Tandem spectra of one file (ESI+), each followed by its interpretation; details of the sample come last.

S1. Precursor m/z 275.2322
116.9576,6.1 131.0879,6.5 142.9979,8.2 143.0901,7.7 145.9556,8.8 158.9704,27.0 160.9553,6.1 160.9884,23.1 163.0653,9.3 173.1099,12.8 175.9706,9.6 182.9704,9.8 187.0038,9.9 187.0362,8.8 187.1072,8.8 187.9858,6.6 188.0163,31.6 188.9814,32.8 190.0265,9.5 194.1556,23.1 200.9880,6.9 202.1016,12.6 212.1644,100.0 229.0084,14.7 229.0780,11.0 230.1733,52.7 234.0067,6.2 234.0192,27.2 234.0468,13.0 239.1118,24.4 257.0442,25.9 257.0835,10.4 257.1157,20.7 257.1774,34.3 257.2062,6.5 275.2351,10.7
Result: Precursor loses C2H7N to 230.1733. Formula: undetermined. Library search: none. It comes off at 15.4 min.

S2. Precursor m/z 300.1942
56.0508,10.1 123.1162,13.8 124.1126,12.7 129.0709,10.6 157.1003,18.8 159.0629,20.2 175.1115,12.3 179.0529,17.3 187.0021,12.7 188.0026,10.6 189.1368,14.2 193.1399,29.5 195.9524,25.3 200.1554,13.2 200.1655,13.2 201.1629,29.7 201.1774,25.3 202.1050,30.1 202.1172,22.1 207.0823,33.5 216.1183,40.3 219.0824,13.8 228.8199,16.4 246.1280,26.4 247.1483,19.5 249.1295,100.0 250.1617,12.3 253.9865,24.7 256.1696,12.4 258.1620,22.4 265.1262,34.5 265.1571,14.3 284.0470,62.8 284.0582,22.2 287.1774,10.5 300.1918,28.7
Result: Precursor loses H2O + NH3 to 265.1571. By mass alone: 124.1126 C8H14N+, 56.0508 C3H6N+. Formula: undetermined. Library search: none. It comes off at 15.5 min.

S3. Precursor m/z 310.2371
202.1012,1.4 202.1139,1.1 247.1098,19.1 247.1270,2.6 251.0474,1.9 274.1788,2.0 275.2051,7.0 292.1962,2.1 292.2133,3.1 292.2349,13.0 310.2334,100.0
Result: Tentative composition C16H33NNaO3+. This ion alone may not settle the call. It comes off at 14.8 min.

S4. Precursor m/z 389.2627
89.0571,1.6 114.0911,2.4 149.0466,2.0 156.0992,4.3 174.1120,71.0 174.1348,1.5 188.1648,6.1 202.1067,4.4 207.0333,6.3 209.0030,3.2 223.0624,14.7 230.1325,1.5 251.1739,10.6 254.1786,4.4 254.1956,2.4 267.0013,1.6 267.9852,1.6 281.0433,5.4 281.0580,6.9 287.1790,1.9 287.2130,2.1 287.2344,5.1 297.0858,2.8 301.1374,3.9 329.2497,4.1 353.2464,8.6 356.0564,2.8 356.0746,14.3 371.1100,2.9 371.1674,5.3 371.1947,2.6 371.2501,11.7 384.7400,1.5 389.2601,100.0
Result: Precursor loses H2O to 371.2501. Ranked ion formulas (unconfirmed): C19H37N2O6+, score 0.32. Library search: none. It comes off at 15.0 min.

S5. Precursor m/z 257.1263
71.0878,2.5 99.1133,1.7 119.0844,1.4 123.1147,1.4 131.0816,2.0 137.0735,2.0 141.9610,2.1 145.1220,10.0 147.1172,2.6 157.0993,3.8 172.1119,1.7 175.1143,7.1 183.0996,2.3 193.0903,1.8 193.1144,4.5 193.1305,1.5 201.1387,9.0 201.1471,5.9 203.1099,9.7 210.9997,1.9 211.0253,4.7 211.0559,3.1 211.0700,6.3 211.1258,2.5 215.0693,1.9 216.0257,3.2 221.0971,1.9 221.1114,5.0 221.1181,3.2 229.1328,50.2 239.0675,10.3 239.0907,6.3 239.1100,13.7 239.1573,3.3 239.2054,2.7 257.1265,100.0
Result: Precursor loses CO to 229.1328. By mass alone: 147.1172 C11H15+. Formula: undetermined. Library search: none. It comes off at 14.6 min.

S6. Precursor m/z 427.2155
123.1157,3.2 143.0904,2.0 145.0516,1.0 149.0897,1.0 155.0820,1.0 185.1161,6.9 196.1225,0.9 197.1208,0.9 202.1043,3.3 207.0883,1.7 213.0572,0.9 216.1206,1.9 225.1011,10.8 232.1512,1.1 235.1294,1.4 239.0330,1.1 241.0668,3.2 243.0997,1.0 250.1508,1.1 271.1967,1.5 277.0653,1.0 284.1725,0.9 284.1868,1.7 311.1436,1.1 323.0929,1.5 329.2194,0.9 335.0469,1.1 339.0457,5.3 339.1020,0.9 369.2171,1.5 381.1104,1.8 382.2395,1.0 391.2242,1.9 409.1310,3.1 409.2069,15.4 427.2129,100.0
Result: Precursor loses H2O to 409.2069. Ranked ion formulas (unconfirmed): C17H32N4NaO7+, score 0.17. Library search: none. It comes off at 14.8 min.

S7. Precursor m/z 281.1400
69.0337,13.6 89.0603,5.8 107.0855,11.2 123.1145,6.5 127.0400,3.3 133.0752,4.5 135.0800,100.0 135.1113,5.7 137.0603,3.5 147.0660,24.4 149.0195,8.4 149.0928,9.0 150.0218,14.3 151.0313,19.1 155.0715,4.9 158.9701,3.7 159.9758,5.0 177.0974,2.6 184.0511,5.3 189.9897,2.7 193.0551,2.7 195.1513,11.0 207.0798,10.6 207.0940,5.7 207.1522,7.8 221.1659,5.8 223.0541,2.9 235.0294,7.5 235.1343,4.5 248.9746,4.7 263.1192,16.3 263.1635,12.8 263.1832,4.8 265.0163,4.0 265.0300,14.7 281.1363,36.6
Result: C15H21O5+; most likely C15H20O5 as [M+H]+. No structure assigned. A better scan would help confirm this. It comes off at 15.4 min.
Peak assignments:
m/z 69.0337 C4H5O+
m/z 89.0603 C4H9O2+ loss of C11H12O3
m/z 107.0855 C8H11+ loss of C7H10O5
m/z 135.0800 C9H11O+ loss of C6H10O4
m/z 147.0660 C6H11O4+ loss of C9H10O
m/z 155.0715 C8H11O3+ loss of C7H10O2
m/z 235.1343 C14H19O3+ loss of CH2O2
m/z 281.1363 C15H21O5+ (precursor)

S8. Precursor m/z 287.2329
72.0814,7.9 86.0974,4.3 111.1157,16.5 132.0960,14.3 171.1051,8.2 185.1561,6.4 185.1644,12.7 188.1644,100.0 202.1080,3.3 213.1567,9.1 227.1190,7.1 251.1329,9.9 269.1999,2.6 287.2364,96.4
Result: Ranked ion formulas (unconfirmed): C15H31N2O3+, score 0.52. If right, neutral C15H30N2O3, [M+H]+. Under C15H31N2O3+: fragments: 188.1644 C10H22NO2+, 185.1644 C10H21N2O+, 111.1157 C8H15+, 86.0974 C5H12N+, 72.0814 C4H10N+. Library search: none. It comes off at 15.1 min.

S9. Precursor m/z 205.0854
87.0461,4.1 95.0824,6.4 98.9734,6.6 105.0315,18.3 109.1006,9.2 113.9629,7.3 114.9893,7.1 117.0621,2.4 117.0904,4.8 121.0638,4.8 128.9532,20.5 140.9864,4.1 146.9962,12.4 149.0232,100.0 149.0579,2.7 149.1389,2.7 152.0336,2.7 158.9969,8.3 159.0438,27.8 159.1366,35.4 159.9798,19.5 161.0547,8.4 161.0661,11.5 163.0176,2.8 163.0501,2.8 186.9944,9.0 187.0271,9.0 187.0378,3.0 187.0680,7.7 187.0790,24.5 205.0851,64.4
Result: Tentative composition C12H13O3+. It comes off at 14.1 min.

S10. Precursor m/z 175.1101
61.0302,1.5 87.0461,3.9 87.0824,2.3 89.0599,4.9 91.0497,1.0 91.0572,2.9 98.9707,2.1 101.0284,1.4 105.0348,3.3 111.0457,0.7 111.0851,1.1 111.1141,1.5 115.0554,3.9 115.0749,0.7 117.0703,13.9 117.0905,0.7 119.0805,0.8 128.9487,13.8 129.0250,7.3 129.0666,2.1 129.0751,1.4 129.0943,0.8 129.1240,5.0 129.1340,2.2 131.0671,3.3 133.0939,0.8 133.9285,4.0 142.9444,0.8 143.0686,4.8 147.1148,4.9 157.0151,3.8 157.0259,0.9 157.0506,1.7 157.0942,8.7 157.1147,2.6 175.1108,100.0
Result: Precursor loses CO to 147.1148. By mass alone: 117.0703 C9H9+. Formula: undetermined. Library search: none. It comes off at 14.8 min.

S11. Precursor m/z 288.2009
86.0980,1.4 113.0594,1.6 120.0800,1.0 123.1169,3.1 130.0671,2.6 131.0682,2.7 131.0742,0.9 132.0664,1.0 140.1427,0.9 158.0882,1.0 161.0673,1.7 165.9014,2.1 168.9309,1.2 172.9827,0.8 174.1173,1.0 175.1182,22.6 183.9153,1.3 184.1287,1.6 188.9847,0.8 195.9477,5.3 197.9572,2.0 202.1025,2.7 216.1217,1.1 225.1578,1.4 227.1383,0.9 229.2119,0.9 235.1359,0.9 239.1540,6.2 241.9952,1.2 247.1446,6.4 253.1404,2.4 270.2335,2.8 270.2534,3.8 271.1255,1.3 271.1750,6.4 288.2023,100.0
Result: Precursor loses NH3 to 271.1750. By mass alone: 123.1169 C9H15+, 86.0980 C5H12N+. Formula: undetermined. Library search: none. It comes off at 14.0 min.

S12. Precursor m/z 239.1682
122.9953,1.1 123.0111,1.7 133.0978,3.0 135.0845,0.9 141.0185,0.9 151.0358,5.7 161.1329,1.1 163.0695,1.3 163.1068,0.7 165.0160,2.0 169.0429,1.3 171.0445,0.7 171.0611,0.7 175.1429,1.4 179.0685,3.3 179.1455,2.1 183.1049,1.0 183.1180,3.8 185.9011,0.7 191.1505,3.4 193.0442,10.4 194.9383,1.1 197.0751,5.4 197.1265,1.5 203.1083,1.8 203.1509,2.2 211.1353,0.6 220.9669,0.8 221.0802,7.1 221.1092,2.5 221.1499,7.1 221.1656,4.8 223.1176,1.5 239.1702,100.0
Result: Precursor loses C4H8 to 183.1049. Formula: undetermined. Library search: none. It comes off at 14.9 min.

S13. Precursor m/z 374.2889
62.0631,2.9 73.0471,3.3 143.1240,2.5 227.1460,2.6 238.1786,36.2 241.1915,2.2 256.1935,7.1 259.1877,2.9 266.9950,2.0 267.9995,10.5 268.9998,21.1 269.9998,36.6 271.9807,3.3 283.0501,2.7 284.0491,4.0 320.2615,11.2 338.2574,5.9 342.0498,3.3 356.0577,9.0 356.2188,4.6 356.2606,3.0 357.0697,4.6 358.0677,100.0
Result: Tentative composition C20H40NO5+. This ion alone may not settle the call. Much of the strong signal is not assigned to this ion. It comes off at 15.7 min.

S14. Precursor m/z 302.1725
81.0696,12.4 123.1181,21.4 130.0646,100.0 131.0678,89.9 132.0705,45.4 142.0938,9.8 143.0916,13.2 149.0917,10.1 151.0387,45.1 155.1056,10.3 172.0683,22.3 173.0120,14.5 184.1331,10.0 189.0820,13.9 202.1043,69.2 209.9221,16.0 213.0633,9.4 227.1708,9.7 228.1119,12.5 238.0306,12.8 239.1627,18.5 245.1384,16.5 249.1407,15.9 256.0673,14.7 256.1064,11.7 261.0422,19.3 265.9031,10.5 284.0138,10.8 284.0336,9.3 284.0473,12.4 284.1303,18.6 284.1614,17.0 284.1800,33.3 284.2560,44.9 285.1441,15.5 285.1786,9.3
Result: Precursor loses NH3 to 285.1441, H2O to 284.1614. By mass alone: 123.1181 C9H15+. Formula: undetermined. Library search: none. It comes off at 14.5 min.

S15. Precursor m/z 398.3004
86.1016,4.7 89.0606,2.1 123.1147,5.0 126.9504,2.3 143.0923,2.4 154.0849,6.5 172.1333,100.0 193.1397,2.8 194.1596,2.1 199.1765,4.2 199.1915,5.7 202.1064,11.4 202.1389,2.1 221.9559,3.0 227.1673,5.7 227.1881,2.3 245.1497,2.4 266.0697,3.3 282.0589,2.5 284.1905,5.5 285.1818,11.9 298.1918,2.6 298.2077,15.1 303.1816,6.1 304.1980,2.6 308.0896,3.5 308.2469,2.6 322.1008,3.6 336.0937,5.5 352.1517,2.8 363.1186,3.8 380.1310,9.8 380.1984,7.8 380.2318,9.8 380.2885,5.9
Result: Ranked ion formulas (unconfirmed): C21H40N3O4+, score 0.39. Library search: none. It comes off at 15.7 min.

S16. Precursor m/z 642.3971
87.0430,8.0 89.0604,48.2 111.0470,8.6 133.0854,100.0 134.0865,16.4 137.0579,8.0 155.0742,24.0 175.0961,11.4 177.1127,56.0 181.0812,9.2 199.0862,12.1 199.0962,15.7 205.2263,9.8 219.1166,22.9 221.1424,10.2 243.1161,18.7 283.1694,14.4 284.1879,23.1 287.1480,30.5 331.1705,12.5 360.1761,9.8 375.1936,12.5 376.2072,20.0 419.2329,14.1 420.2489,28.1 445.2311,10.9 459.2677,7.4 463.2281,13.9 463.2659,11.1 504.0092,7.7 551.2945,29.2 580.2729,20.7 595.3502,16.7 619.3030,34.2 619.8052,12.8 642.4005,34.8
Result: By mass alone: 89.0604 C4H9O2+, 87.0430 C4H7O2+. Often a marker: 89.0604 (polyethylene glycol unit); isomers are possible. Formula: undetermined. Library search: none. It comes off at 14.4 min.

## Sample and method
Instrument: TripleTOF 5600
Study design: Aspergillus sydowii was grown at optimal (1 M) and saturated (5.13 M) NaCl to study the metabolome under hypersaline stress. Culture supernatants were compared with their matching salt media controls without the fungus.
Method: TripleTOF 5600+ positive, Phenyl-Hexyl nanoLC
Material: culture medium
Run type: medium control
Treatment: 5.13 M NaCl
Project: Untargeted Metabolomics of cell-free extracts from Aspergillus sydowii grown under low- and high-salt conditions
